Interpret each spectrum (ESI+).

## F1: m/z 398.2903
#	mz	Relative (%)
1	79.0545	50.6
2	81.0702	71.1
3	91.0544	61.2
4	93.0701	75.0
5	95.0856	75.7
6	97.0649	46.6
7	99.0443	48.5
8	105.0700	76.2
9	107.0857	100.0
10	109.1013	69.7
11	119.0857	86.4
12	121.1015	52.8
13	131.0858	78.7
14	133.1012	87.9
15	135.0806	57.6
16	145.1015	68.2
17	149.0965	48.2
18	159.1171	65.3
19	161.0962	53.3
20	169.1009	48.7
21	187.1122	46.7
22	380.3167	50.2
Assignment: Ion C22H40NO5+, likely [M+NH4]+ of C22H36O5; structure open. (p = 0.87). Retention time: 591 s.
Annotated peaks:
79.0545 = C6H7+
81.0702 = C6H9+
91.0544 = C7H7+
93.0701 = C7H9+
95.0856 = C7H11+
97.0649 = C6H9O+
99.0443 = C5H7O2+
105.0700 = C8H9+
107.0857 = C8H11+
109.1013 = C8H13+
119.0857 = C9H11+
121.1015 = C9H13+
131.0858 = C10H11+
133.1012 = C10H13+
135.0806 = C9H11O+
145.1015 = C11H13+
149.0965 = C10H13O+
159.1171 = C12H15+
161.0962 = C11H13O+
169.1009 = C13H13+
187.1122 = C13H15O+

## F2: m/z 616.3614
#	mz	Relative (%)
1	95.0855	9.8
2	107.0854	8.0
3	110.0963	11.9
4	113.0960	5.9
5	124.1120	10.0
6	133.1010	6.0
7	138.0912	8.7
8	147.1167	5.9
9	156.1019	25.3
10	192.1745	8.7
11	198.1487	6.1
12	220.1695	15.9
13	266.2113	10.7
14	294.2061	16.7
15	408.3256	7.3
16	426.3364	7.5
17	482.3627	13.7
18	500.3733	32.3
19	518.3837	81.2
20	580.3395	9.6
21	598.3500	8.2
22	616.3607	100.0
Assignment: Mass differences fit H2O to 598.3500, 2 H2O to 580.3395, H3PO4 to 518.3837. By mass alone: 156.1019 C8H14NO2+, 147.1167 C11H15+, 138.0912 C8H12NO+, 133.1010 C10H13+, 124.1120 C8H14N+, 113.0960 C7H13O+, 110.0963 C7H12N+, 107.0854 C8H11+, 95.0855 C7H11+. Candidate ion formulas, none certain: C33H55KNO7+ (100% of fragment height). Retention time: 592 s.

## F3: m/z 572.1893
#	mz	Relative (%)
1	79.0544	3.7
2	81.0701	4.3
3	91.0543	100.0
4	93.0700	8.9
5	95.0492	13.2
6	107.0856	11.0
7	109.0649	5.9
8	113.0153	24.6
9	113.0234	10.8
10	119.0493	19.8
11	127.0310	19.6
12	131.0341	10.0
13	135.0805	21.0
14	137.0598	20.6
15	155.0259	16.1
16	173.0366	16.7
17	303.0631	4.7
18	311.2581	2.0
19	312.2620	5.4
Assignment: By mass alone: 137.0598 C8H9O2+, 135.0805 C9H11O+, 131.0341 C5H7O4+, 113.0234 C5H5O3+, 109.0649 C7H9O+, 107.0856 C8H11+, 95.0492 C6H7O+, 93.0700 C7H9+, 91.0543 C7H7+. Commonly read as 91.0543 (benzyl or tropylium), though other structures fit. Candidate ion formulas, none certain: C25H35NO12P+ (97% of fragment height). Retention time: 594 s.

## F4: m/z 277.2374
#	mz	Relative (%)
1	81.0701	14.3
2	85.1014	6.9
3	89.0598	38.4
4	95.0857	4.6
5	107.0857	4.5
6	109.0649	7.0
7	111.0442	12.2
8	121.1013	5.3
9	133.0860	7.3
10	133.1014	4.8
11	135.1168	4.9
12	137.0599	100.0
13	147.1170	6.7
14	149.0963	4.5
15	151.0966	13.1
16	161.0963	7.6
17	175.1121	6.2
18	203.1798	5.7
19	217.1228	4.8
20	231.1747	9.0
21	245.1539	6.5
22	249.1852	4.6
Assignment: Ion C15H33O4+, likely [M+H]+ of C15H32O4; structure open. Retention time: 594 s.

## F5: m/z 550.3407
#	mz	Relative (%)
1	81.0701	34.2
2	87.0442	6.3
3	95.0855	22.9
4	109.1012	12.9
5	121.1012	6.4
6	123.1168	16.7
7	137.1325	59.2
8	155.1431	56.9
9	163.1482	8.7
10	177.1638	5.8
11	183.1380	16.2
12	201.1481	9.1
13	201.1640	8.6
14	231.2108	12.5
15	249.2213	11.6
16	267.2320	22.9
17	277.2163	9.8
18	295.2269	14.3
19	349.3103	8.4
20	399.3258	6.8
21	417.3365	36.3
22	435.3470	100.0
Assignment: Ion C27H52NO8S+, likely [M+NH4]+ of C27H48O8S; structure open. (p = 0.89). Retention time: 597 s.
Annotated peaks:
81.0701 = C6H9+
87.0442 = C4H7O2+
95.0855 = C7H11+
109.1012 = C8H13+
121.1012 = C9H13+
123.1168 = C9H15+
137.1325 = C10H17+
155.1431 = C10H19O+
163.1482 = C12H19+
177.1638 = C13H21+
183.1380 = C11H19O2+
201.1481 = C11H21O3+
201.1640 = C15H21+
231.2108 = C17H27+
249.2213 = C17H29O+
267.2320 = C17H31O2+
277.2163 = C18H29O2+
295.2269 = C18H31O3+
349.3103 = C23H41O2+

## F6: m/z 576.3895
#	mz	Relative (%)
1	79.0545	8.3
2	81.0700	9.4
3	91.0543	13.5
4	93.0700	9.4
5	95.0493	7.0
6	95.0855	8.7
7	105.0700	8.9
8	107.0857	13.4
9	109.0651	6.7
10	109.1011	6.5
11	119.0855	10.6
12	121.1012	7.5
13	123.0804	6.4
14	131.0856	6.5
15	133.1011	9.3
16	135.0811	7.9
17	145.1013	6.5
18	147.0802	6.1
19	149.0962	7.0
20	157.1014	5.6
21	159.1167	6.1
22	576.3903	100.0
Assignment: Tentative composition C33H54NO7+. (p = 0.82). Retention time: 598 s.
Annotated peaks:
79.0545 = C6H7+
81.0700 = C6H9+
91.0543 = C7H7+
93.0700 = C7H9+
95.0493 = C6H7O+
95.0855 = C7H11+
105.0700 = C8H9+
107.0857 = C8H11+
109.0651 = C7H9O+
109.1011 = C8H13+
119.0855 = C9H11+
121.1012 = C9H13+
123.0804 = C8H11O+
131.0856 = C10H11+
133.1011 = C10H13+
135.0811 = C9H11O+
145.1013 = C11H13+
147.0802 = C10H11O+
149.0962 = C10H13O+
157.1014 = C12H13+
159.1167 = C12H15+
576.3903 = C33H54NO7+ precursor

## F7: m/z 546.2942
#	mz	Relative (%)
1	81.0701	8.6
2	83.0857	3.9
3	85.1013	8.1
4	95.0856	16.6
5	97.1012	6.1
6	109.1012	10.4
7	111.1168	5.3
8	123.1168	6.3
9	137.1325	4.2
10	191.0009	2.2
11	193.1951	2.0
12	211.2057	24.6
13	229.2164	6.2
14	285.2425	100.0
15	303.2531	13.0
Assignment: Tentatively the lipid SQMG 14:0 (C23H44O11S, [M+NH4]+). (p = 0.67). Retention time: 598 s.
Annotated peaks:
81.0701 = C6H9+
85.1013 = C6H13+
95.0856 = C7H11+
97.1012 = C7H13+
109.1012 = C8H13+
111.1168 = C8H15+
123.1168 = C9H15+
137.1325 = C10H17+
211.2057 = C14H27O+
229.2164 = C14H29O2+
285.2425 = C17H33O3+
303.2531 = C17H35O4+

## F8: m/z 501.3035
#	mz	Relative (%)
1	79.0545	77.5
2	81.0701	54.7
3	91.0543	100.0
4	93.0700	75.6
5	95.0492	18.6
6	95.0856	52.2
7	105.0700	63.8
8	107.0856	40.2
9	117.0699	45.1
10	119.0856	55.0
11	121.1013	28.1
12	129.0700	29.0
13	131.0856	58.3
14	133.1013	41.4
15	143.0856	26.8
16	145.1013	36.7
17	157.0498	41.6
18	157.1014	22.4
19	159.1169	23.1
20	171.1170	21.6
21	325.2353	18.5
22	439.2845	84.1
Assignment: By mass alone: 171.1170 C13H15+, 159.1169 C12H15+, 157.1014 C12H13+, 157.0498 C7H9O4+, 145.1013 C11H13+, 143.0856 C11H11+, 133.1013 C10H13+, 131.0856 C10H11+, 129.0700 C10H9+, 121.1013 C9H13+, 119.0856 C9H11+, 117.0699 C9H9+, 107.0856 C8H11+, 105.0700 C8H9+, 95.0856 C7H11+, 95.0492 C6H7O+, 93.0700 C7H9+, 91.0543 C7H7+, 81.0701 C6H9+, 79.0545 C6H7+. Commonly read as 91.0543 (benzyl or tropylium), though other structures fit. Candidate ion formulas, none certain: C30H45O4S+ (100% of fragment height). Retention time: 598 s.

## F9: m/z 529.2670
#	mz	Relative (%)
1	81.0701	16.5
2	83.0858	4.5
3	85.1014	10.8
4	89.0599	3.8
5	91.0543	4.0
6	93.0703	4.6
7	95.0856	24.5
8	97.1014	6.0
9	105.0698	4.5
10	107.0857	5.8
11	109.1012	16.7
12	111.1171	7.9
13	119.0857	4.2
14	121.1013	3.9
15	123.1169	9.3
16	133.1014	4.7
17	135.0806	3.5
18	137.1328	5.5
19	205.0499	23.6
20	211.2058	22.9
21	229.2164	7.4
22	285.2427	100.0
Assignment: Probably SQMG 14:0, C23H44O11S, as [M+H]+. (p = 0.79). Retention time: 599 s.
Annotated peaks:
81.0701 = C6H9+
83.0858 = C6H11+
85.1014 = C6H13+
91.0543 = C7H7+
93.0703 = C7H9+
95.0856 = C7H11+
97.1014 = C7H13+
105.0698 = C8H9+
107.0857 = C8H11+
109.1012 = C8H13+
111.1171 = C8H15+
119.0857 = C9H11+
123.1169 = C9H15+
133.1014 = C10H13+
137.1328 = C10H17+
205.0499 = C11H9O4+
211.2058 = C14H27O+
229.2164 = C14H29O2+
285.2427 = C17H33O3+

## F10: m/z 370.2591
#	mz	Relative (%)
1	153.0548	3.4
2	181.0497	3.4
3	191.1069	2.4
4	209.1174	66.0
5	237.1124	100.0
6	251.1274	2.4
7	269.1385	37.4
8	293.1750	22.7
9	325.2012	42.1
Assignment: Tentative composition C20H36NO5+. (p = 0.58). Retention time: 600 s.
Annotated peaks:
209.1174 = C12H17O3+
269.1385 = C14H21O5+
293.1750 = C17H25O4+ loss of C3H11NO
325.2012 = C18H29O5+ loss of C2H7N

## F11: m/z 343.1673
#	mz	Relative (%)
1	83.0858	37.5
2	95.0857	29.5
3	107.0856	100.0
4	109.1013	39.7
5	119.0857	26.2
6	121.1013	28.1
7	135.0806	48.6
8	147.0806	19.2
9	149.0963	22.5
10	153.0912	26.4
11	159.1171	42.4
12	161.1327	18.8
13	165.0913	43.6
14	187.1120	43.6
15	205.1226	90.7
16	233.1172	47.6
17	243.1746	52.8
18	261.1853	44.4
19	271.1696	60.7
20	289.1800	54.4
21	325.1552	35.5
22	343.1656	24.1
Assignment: Tentative composition C18H28ClO4+. Possibly formed in the source. (p = 0.70). Retention time: 601 s.
Annotated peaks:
83.0858 = C6H11+
95.0857 = C7H11+
107.0856 = C8H11+
109.1013 = C8H13+
119.0857 = C9H11+
121.1013 = C9H13+
135.0806 = C9H11O+
147.0806 = C10H11O+
149.0963 = C10H13O+
153.0912 = C9H13O2+
159.1171 = C12H15+
161.1327 = C12H17+
165.0913 = C10H13O2+
187.1120 = C13H15O+
205.1226 = C13H17O2+
243.1746 = C17H23O+ loss of CH5ClO3
261.1853 = C17H25O2+ loss of CH3ClO2
271.1696 = C18H23O2+ loss of H5ClO2
289.1800 = C18H25O3+ loss of H3ClO
343.1656 = C18H28ClO4+ precursor

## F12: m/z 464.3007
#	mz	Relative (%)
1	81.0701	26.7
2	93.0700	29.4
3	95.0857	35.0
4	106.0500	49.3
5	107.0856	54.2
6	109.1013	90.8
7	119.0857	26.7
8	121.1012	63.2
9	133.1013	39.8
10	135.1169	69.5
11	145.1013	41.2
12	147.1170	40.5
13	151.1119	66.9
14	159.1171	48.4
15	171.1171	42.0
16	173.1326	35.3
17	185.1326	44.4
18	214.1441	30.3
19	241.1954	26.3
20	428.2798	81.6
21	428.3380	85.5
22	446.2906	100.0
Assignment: Mass differences fit H2O to 446.2906, 2 H2O to 428.2798. By mass alone: 173.1326 C13H17+, 171.1171 C13H15+, 159.1171 C12H15+, 151.1119 C10H15O+, 147.1170 C11H15+, 145.1013 C11H13+, 135.1169 C10H15+, 133.1013 C10H13+, 121.1012 C9H13+, 119.0857 C9H11+, 109.1013 C8H13+, 107.0856 C8H11+, 106.0500 C3H8NO3+, 95.0857 C7H11+, 93.0700 C7H9+, 81.0701 C6H9+. Retention time: 601 s.

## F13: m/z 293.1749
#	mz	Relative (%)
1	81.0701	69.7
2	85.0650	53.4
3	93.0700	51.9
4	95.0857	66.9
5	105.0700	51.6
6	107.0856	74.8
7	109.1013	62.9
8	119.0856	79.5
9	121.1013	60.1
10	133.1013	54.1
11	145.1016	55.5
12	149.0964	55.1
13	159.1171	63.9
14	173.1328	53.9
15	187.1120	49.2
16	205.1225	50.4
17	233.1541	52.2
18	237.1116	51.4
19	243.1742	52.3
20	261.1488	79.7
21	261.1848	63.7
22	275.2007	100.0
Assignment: Ion formula C17H25O4+; adduct and structure open. (p = 1.00). Retention time: 602 s.
Annotated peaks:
81.0701 = C6H9+
85.0650 = C5H9O+
93.0700 = C7H9+
95.0857 = C7H11+
105.0700 = C8H9+
107.0856 = C8H11+
109.1013 = C8H13+
119.0856 = C9H11+
121.1013 = C9H13+
133.1013 = C10H13+
145.1016 = C11H13+
149.0964 = C10H13O+
159.1171 = C12H15+
173.1328 = C13H17+
187.1120 = C13H15O+
205.1225 = C13H17O2+ loss of C4H8O2
233.1541 = C15H21O2+ loss of C2H4O2
237.1116 = C13H17O4+ loss of C4H8
261.1488 = C16H21O3+ loss of CH4O

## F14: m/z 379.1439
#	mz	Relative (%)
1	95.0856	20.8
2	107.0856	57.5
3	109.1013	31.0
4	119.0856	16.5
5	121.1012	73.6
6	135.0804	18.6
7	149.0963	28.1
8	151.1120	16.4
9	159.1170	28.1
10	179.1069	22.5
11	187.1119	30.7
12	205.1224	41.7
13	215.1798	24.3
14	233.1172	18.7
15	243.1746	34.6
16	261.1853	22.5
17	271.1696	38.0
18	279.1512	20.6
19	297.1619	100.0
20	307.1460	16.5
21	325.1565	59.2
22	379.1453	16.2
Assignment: Tentative composition C18H29Cl2O4+. (p = 0.64). Retention time: 602 s.
Annotated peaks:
95.0856 = C7H11+
107.0856 = C8H11+
109.1013 = C8H13+
119.0856 = C9H11+
121.1012 = C9H13+
135.0804 = C9H11O+
149.0963 = C10H13O+
151.1120 = C10H15O+
159.1170 = C12H15+
179.1069 = C11H15O2+
187.1119 = C13H15O+
205.1224 = C13H17O2+
215.1798 = C16H23+
243.1746 = C17H23O+
261.1853 = C17H25O2+
279.1512 = C17H24ClO+ loss of CH5ClO3
297.1619 = C17H26ClO2+ loss of CH3ClO2
307.1460 = C18H24ClO2+ loss of H5ClO2
325.1565 = C18H26ClO3+ loss of H3ClO
379.1453 = C18H29Cl2O4+ precursor

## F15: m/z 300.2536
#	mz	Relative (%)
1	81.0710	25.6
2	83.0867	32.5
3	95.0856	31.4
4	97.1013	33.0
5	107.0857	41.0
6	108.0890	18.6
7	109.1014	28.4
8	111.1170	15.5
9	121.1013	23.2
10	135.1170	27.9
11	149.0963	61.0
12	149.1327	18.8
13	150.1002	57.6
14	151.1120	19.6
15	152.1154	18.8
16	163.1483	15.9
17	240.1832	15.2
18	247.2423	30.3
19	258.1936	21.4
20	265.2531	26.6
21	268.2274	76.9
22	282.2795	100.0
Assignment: Ion formula C17H34NO3+; adduct and structure open. (p = 1.00). Retention time: 608 s.
Annotated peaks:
95.0856 = C7H11+
97.1013 = C7H13+
107.0857 = C8H11+
109.1014 = C8H13+
111.1170 = C8H15+
121.1013 = C9H13+
135.1170 = C10H15+
149.0963 = C10H13O+
149.1327 = C11H17+
151.1120 = C10H15O+
163.1483 = C12H19+
268.2274 = C16H30NO2+ loss of CH4O

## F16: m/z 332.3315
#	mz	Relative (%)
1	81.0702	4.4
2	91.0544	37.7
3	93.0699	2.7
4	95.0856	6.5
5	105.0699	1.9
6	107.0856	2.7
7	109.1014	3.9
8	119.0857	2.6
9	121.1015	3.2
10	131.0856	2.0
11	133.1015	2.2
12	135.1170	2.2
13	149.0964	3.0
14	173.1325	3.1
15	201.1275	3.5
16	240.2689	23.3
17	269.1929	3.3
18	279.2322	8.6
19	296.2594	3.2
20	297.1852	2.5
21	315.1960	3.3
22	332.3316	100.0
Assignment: Benzyl-dimethyl-tetradecylammonium, CCCCCCCCCCCCCC[N+](C)(C)Cc1ccccc1 or a close isomer (C23H42N, [M]+). A better scan would help confirm this. (p = 0.93). Retention time: 609 s.
Annotated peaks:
81.0702 = C6H9+
91.0544 = C7H7+
93.0699 = C7H9+
95.0856 = C7H11+
105.0699 = C8H9+
107.0856 = C8H11+
109.1014 = C8H13+
119.0857 = C9H11+
121.1015 = C9H13+
131.0856 = C10H11+
133.1015 = C10H13+
135.1170 = C10H15+
173.1325 = C13H17+
240.2689 = C16H34N+ loss of C7H8
332.3316 = C23H42N+ precursor
Ranked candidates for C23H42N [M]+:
Benzyl-dimethyl-tetradecylammonium, CCCCCCCCCCCCCC[N+](C)(C)Cc1ccccc1: 0.93
not listed: 0.07

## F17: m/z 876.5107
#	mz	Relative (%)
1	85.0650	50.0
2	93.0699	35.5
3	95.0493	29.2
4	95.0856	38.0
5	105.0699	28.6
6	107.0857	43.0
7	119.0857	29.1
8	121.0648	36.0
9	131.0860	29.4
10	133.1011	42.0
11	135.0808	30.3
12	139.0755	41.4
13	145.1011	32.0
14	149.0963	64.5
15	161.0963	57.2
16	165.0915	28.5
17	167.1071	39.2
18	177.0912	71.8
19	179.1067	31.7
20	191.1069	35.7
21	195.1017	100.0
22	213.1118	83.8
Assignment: Tentatively CC1=CC(C)CC2(C)CCC(O2)C23CCC(C)(CC(O2)C2OC(C)(CC2=O)C2OC4(CCCC(O4)C(C)C(=O)OC4CC(C5(O)OCCC(C)C5O)OC4C=C1)CCC2O)O3 or a related isomer (C47H70O14, [M+NH4]+). (p = 0.51). Retention time: 609 s.
Annotated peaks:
85.0650 = C5H9O+
93.0699 = C7H9+
95.0493 = C6H7O+
95.0856 = C7H11+
105.0699 = C8H9+
107.0857 = C8H11+
119.0857 = C9H11+
121.0648 = C8H9O+
131.0860 = C10H11+
133.1011 = C10H13+
135.0808 = C9H11O+
139.0755 = C8H11O2+
145.1011 = C11H13+
149.0963 = C10H13O+
161.0963 = C11H13O+
165.0915 = C10H13O2+
167.1071 = C10H15O2+
177.0912 = C11H13O2+
179.1067 = C11H15O2+
191.1069 = C12H15O2+
195.1017 = C11H15O3+
213.1118 = C11H17O4+

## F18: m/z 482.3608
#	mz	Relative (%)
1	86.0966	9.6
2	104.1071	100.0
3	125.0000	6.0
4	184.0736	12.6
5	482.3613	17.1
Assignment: Probably LPC O-16:0, C24H52NO6P, as [M+H]+. (p = 0.84). Retention time: 610 s.
Annotated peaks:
86.0966 = C5H12N+
104.1071 = C5H14NO+
125.0000 = C2H6O4P+
184.0736 = C5H15NO4P+
482.3613 = C24H53NO6P+ precursor

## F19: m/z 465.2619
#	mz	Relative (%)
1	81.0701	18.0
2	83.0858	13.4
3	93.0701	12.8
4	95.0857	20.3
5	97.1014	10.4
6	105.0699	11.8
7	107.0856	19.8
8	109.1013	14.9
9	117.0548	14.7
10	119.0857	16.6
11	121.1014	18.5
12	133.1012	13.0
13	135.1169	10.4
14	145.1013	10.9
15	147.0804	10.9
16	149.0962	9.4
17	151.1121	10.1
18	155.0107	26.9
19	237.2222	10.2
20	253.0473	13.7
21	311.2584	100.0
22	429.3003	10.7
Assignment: Tentative composition C22H42O8P+. (p = 0.81). Retention time: 612 s.
Annotated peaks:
81.0701 = C6H9+
83.0858 = C6H11+
93.0701 = C7H9+
95.0857 = C7H11+
97.1014 = C7H13+
105.0699 = C8H9+
107.0856 = C8H11+
109.1013 = C8H13+
117.0548 = C5H9O3+
119.0857 = C9H11+
121.1014 = C9H13+
133.1012 = C10H13+
135.1169 = C10H15+
145.1013 = C11H13+
147.0804 = C10H11O+
149.0962 = C10H13O+
151.1121 = C10H15O+
155.0107 = C3H8O5P+
237.2222 = C16H29O+
253.0473 = C8H14O7P+
311.2584 = C19H35O3+

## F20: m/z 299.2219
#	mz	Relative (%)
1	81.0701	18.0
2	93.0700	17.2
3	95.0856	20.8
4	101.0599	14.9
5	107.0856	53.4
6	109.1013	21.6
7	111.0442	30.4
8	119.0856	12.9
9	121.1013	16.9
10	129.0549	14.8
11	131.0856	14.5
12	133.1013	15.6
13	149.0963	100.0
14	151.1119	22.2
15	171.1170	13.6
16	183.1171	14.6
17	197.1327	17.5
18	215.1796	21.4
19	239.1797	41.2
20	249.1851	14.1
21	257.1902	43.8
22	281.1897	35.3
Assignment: Tentative composition C17H31O4+. (p = 0.82). Retention time: 612 s.
Annotated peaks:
81.0701 = C6H9+
93.0700 = C7H9+
95.0856 = C7H11+
101.0599 = C5H9O2+
107.0856 = C8H11+
109.1013 = C8H13+
111.0442 = C6H7O2+
119.0856 = C9H11+
121.1013 = C9H13+
129.0549 = C6H9O3+
131.0856 = C10H11+
133.1013 = C10H13+
149.0963 = C10H13O+
151.1119 = C10H15O+
183.1171 = C14H15+
197.1327 = C15H17+
215.1796 = C16H23+ loss of CH8O4
249.1851 = C16H25O2+ loss of CH6O2

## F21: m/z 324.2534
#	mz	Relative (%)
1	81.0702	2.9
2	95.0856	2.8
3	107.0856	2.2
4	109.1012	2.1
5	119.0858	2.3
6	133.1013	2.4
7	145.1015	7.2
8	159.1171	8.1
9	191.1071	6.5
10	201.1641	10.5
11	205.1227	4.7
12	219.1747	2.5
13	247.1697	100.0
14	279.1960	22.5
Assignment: Ion C19H34NO3+, likely [M+NH4]+ of C19H30O3; structure open. (p = 0.88). Retention time: 616 s.
Annotated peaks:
145.1015 = C11H13+
159.1171 = C12H15+
247.1697 = C16H23O2+ loss of C3H11NO
279.1960 = C17H27O3+ loss of C2H7N

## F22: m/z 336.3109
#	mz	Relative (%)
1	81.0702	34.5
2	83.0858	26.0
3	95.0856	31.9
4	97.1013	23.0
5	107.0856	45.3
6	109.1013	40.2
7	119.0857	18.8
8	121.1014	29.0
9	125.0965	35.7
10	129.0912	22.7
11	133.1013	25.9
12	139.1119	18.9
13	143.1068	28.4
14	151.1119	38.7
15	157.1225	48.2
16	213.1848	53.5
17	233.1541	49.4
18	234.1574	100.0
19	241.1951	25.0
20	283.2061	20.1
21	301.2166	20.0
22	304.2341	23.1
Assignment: Tentative composition C18H42NO4+. A better scan would help confirm this. (p = 0.80). Retention time: 616 s.
Annotated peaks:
81.0702 = C6H9+
83.0858 = C6H11+
95.0856 = C7H11+
97.1013 = C7H13+
107.0856 = C8H11+
109.1013 = C8H13+
119.0857 = C9H11+
121.1014 = C9H13+
125.0965 = C8H13O+
129.0912 = C7H13O2+
133.1013 = C10H13+
139.1119 = C9H15O+
143.1068 = C8H15O2+
151.1119 = C10H15O+
157.1225 = C9H17O2+

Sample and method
Source given for the study: Ocean Environmental Samples
MS platform: Q Exactive
Study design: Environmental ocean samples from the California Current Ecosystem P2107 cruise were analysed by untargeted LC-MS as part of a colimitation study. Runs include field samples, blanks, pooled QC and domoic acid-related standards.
Method: Q Exactive
Data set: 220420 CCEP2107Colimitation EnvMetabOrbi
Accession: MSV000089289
